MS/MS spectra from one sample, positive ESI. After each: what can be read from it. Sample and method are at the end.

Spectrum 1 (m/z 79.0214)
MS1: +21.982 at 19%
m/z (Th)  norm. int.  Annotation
52.298  70
55.509  84
61.011  151  C2H5S+ (loss of H2O)
63.998  999
64.336  73
64.475  80
68.834  75
75.996  85
79.022  650  precursor
Result: Tentatively Dimethyl sulfoxide, C[S+](C)[O-] or a related isomer (C2H6OS, [M+H]+). RT 273 s. Collision energy 35.
Structure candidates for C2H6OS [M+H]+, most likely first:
- Dimethyl sulfoxide, C[S+](C)[O-] (0.47)
- 2-Mercaptoethanol, OCCS (0.14)
- 1-sulfanylethanol, CC(O)S (0.04)
- not listed (0.35)

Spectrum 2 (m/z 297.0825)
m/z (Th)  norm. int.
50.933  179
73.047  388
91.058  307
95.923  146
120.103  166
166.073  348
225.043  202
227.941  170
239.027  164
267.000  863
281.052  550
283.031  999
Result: Low-mass fragments fit 166.073 C6H8N5O+. No formula scored well. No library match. The spectrum may be mixed. RT 275 s. Collision energy 35.

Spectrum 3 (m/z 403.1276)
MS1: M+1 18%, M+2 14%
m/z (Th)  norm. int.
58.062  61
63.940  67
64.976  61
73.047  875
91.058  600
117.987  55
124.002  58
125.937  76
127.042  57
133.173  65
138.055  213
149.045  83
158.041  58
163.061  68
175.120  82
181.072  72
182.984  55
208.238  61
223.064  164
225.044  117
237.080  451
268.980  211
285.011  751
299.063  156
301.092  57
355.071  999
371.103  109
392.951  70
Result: Reads as siloxane background ion. RT 275 s. Collision energy 35.

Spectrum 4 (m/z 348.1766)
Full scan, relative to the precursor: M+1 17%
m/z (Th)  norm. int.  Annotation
51.054  359
58.065  433  C3H8N+
62.947  384
72.081  449  C4H10N+
74.060  999  C3H8NO+
86.097  786  C5H12N+
173.129  583  C8H17N2O2+ (loss of C6H9NO5)
201.124  891  C9H17N2O3+ (loss of C5H9NO4)
219.135  526  C9H19N2O4+ (loss of C5H7NO3)
248.018  373
268.057  373
Result: Ion formula probably C14H26N3O7+. RT 272 s. Collision energy 35.
Structure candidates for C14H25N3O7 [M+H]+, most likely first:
- Thr-Val-Glu, CC(C)C(NC(=O)C(N)C(C)O)C(=O)NC(CCC(=O)O)C(=O)O (0.17)
- Ser-Leu-Glu, CC(C)CC(NC(=O)C(N)CO)C(=O)NC(CCC(=O)O)C(=O)O (0.07)
- not listed (0.76)

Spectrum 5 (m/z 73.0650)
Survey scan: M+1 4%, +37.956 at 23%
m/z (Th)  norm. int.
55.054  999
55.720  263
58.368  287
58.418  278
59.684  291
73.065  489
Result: Composition C4H9O+; not identified further. A better scan would help confirm this. RT 275 s. Collision energy 35.

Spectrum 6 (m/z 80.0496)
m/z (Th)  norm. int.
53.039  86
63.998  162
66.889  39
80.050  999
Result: Ion formula probably C5H6N+. RT 273 s. Collision energy 35.

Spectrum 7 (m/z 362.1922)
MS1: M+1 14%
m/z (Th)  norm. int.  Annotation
59.087  278  C4H11+
70.035  322
71.972  347
74.060  490  C3H8NO+
86.097  999  C5H12N+
88.076  469  C4H10NO+
106.081  336
126.916  361
148.061  457  C5H10NO4+
187.145  509  C9H19N2O2+ (loss of C6H9NO5)
215.140  811  C10H19N2O3+ (loss of C5H9NO4)
249.109  325  C9H17N2O6+ (loss of C6H11NO)
265.998  330
276.012  327
Result: Ion formula probably C15H28N3O7+. RT 280 s. Collision energy 35.
Structure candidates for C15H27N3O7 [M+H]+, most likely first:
- Leu-Thr-Glu, CC(C)CC(N)C(=O)NC(C(=O)NC(CCC(=O)O)C(=O)O)C(C)O (0.08)
- Thr-Leu-Glu, CC(C)CC(NC(=O)C(N)C(C)O)C(=O)NC(CCC(=O)O)C(=O)O (0.07)
- Leu-Glu-Thr, CC(C)CC(N)C(=O)NC(CCC(=O)O)C(=O)NC(C(=O)O)C(C)O (0.06)
- Thr-Ile-Glu, CCC(C)C(NC(=O)C(N)C(C)O)C(=O)NC(CCC(=O)O)C(=O)O (0.04)
- CCC(C)C(N)C(=O)NC(CCO)C(=O)NC(CC(=O)O)C(=O)OC (in silico) (0.03)
- not listed (0.72)

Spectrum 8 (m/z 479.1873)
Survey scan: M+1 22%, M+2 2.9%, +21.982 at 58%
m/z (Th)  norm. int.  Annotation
73.047  83
84.045  52  C4H6NO+
98.060  69  C5H8NO+
126.056  203  C6H8NO2+
138.056  999  C7H8NO2+
144.066  161  C6H10NO3+
168.066  241  C8H10NO3+
186.077  247  C8H12NO4+
204.087  557  C8H14NO5+
219.192  33
237.081  57
239.076  32
359.029  45
361.027  82
Result: Likely (NAG)(NAM)-None, CC(=O)NC1C(OC2C(CO)OC(O)C(NC(C)=O)C2OC(C)C(=O)O)OC(CO)C(O)C1O or a close isomer (C19H32N2O13, [M+H-H2O]+). RT 272 s. Collision energy 35.
Structure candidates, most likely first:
- (NAG)(NAM)-None, CC(=O)NC1C(OC2C(CO)OC(O)C(NC(C)=O)C2OC(C)C(=O)O)OC(CO)C(O)C1O as [M+H-H2O]+ (0.48)
- (NAG)(anNAM)-None, CC(=O)NC1C(OC2C3COC(O3)C(NC(C)=O)C2OC(C)C(=O)O)OC(CO)C(O)C1O as [M+H]+ (0.07)
- beta-MurNAc-(1->4)-GlcpNAc, CC(=O)NC1C(O)OC(CO)C(OC2OC(CO)C(O)C(OC(C)C(=O)O)C2NC(C)=O)C1O as [M+H-H2O]+ (0.07)
- CC(=O)NC1C(OC(=O)C(C)OC2C(O)C(CO)OC(O)C2NC(C)=O)OC(CO)C(O)C1O as [M+H-H2O]+ (0.03)
- not listed (0.35)

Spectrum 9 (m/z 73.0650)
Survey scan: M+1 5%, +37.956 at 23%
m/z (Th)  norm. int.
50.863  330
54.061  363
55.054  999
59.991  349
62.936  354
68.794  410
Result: Composition C4H9O+; not identified further. Some main peaks are unassigned, so the spectrum may be mixed. RT 270 s. Collision energy 35.

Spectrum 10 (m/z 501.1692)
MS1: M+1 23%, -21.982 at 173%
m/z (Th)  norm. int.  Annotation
62.076  52
87.990  54
183.797  61
203.895  57
208.060  61  C8H11NNaO4+
226.069  137  C8H13NNaO5+
245.096  54  C18H13O+
249.957  64
298.091  71  C11H17NNaO7+
429.149  181  C16H26N2NaO10+ (loss of C3H4O2)
501.171  999  precursor
Result: Tentatively (NAG)(anNAM)-None, CC(=O)NC1C(OC2C3COC(O3)C(NC(C)=O)C2OC(C)C(=O)O)OC(CO)C(O)C1O or a related isomer (C19H30N2O12, [M+Na]+). A better scan would help confirm this. RT 273 s. Collision energy 35.
Structure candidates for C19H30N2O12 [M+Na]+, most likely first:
- (NAG)(anNAM)-None, CC(=O)NC1C(OC2C3COC(O3)C(NC(C)=O)C2OC(C)C(=O)O)OC(CO)C(O)C1O (0.28)
- not listed (0.72)

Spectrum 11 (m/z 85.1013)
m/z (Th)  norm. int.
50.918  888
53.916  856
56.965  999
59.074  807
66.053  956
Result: Ion formula probably C6H13+. Some main peaks are unassigned, so the spectrum may be mixed. The spectrum may be mixed. RT 275 s. Collision energy 35.

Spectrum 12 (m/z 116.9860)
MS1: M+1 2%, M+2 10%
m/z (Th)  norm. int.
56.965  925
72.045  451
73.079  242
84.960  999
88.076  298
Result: Reads as inorganic or metal-containing ion. RT 279 s. Collision energy 35.

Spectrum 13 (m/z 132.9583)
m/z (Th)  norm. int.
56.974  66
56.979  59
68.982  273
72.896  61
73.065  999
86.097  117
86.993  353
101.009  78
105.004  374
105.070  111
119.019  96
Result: No formula scored well. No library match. The spectrum may be mixed. RT 272 s. Collision energy 35.

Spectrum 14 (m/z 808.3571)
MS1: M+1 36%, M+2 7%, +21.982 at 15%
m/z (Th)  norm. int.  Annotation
53.975  99
72.955  92
128.071  536  C6H10NO2+
138.055  193  C7H8NO2+
173.093  999  C7H13N2O3+
192.104  94  C11H14NO2+
197.835  84
239.103  254  C11H15N2O4+
302.136  409  C12H20N3O6+
333.179  122  C13H25N4O6+
376.921  85
419.243  93
445.194  161
462.222  158  C18H32N5O9+
516.232  250
605.281  490  C24H41N6O12+
684.979  90
790.352  118  C32H52N7O16+ (loss of H2O)
Result: Tentatively CC(=O)NC1C(O)OC(CO)C(O)C1OC(C)C(=O)NC(C)C(=O)NC(CCC(=O)NC(CCCC(N)C(=O)O)C(=O)NC(C)C(=O)NC(C)C(=O)O)C(=O)O or a related isomer (C32H53N7O17, [M+H]+). RT 277 s. Collision energy 35.
Structure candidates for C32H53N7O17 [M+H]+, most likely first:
- CC(=O)NC1C(O)OC(CO)C(O)C1OC(C)C(=O)NC(C)C(=O)NC(CCC(=O)NC(CCCC(N)C(=O)O)C(=O)NC(C)C(=O)NC(C)C(=O)O)C(=O)O (0.60)
- not listed (0.40)

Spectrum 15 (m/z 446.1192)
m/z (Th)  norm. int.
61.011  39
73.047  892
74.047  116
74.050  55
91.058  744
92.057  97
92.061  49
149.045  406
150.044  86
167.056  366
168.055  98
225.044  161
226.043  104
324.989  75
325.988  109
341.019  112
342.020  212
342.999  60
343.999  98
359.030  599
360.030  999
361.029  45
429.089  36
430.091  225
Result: Reads as siloxane background ion. RT 276 s. Collision energy 35.

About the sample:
Species: Vibrio cholerae
MS platform: Thermo Fusion Orbitrap
Study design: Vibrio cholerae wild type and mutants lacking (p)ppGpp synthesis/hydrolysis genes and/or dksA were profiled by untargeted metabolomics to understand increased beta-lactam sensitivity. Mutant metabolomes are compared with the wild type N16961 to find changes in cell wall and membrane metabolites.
Method: rp pos
Strain: N16961 background
Material: bacterial cells
Sample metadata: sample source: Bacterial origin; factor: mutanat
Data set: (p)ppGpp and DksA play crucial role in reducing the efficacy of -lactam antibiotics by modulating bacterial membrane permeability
